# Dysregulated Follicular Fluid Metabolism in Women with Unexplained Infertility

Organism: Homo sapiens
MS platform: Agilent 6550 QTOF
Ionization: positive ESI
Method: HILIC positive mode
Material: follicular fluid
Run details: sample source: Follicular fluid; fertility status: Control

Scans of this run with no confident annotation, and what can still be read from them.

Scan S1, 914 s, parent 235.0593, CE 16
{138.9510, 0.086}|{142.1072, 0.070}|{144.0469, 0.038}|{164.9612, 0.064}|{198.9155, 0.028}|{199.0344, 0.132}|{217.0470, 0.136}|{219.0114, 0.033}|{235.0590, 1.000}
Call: Mass differences fit H2O to 217.0470. No confident formula. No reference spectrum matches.

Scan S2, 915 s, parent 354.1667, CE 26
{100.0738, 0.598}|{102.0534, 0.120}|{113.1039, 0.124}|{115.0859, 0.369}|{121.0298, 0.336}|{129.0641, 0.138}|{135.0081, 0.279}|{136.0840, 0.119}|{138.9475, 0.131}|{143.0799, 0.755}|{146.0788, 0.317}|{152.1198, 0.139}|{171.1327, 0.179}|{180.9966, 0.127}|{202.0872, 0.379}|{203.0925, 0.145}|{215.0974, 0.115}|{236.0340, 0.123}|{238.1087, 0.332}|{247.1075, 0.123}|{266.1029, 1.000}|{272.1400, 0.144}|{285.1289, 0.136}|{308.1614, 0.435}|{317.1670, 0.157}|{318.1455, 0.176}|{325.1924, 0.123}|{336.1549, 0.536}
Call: Mass differences fit H2O to 336.1549, 2 H2O to 318.1455, CH2O2 to 308.1614. By mass alone: 143.0799 C6H11N2O2+, 129.0641 C5H9N2O2+, 102.0534 C4H8NO2+. No confident formula. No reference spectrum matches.

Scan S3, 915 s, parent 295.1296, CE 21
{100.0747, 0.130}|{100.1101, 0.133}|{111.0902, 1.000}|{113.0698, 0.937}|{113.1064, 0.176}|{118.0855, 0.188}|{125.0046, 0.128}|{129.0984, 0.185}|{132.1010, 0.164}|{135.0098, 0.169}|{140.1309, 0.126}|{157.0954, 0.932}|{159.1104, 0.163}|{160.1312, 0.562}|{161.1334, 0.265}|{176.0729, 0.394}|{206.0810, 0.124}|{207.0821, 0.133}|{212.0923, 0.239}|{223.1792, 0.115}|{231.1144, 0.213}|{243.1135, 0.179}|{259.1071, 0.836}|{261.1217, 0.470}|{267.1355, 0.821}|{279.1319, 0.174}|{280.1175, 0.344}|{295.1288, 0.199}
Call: Mass differences fit 2 H2O to 259.1071. By mass alone: 160.1312 C8H18NO2+, 157.0954 C7H13N2O2+, 113.1064 C6H13N2+, 113.0698 C5H9N2O+, 111.0902 C6H11N2+, 100.0747 C5H10NO+. Ranked ion formulas (unconfirmed): C11H23N2O5S+ (score 0.11, explains 49%). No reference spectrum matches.

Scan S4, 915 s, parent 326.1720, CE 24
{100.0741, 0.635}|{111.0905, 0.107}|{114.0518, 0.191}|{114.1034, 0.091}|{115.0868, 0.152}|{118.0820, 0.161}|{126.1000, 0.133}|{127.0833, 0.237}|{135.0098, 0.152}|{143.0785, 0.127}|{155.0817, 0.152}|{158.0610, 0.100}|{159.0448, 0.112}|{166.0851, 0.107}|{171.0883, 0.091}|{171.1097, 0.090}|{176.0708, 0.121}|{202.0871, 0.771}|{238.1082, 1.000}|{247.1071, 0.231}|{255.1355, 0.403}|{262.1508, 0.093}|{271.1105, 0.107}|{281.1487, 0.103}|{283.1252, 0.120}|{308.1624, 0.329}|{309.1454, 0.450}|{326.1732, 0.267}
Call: Mass differences fit NH3 to 309.1454, CH3NO to 281.1487. By mass alone: 111.0905 C6H11N2+, 100.0741 C5H10NO+. No confident formula. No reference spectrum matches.

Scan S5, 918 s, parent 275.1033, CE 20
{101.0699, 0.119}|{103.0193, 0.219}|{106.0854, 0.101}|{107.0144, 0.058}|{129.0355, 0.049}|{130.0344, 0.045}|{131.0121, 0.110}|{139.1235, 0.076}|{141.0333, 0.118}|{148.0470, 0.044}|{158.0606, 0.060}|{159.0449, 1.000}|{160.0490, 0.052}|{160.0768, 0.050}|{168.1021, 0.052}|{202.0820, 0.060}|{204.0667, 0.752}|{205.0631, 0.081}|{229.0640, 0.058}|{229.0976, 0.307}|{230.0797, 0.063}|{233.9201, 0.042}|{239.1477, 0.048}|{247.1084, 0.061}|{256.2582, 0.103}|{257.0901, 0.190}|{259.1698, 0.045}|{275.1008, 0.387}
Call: Mass differences fit CH2O2 to 229.0976. By mass alone: 106.0854 C4H12NO2+, 101.0699 C4H9N2O+. No confident formula. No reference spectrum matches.

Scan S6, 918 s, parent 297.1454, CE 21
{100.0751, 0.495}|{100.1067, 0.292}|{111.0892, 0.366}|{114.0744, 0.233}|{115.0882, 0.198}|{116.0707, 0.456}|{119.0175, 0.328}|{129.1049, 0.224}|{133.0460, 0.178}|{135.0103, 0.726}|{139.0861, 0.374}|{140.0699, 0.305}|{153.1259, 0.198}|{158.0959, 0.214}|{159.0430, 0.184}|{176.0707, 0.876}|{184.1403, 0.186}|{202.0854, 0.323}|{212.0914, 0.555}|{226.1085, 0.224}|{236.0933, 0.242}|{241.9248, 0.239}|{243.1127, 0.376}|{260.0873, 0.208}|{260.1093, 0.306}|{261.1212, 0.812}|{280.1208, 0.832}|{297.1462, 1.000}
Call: Mass differences fit 3 H2O to 243.1127. By mass alone: 153.1259 C10H17O+. No confident formula. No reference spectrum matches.

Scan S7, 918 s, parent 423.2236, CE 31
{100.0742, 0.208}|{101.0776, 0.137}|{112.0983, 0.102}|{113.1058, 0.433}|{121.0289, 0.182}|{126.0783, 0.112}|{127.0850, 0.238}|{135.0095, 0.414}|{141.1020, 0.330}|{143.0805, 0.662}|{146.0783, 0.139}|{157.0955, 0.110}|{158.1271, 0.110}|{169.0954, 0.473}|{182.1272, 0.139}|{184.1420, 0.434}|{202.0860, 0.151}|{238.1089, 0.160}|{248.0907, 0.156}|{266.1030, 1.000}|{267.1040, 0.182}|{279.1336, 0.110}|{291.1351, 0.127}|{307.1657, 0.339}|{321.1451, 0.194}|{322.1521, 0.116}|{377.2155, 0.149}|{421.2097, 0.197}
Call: By mass alone: 169.0954 C8H13N2O2+, 158.1271 C7H16N3O+, 157.0955 C7H13N2O2+, 127.0850 C6H11N2O+, 113.1058 C6H13N2+, 100.0742 C5H10NO+. No confident formula. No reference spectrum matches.

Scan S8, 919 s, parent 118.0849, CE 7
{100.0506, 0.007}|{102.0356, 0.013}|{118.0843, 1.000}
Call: The ion is C5H12NO2+. A better scan would help confirm this.
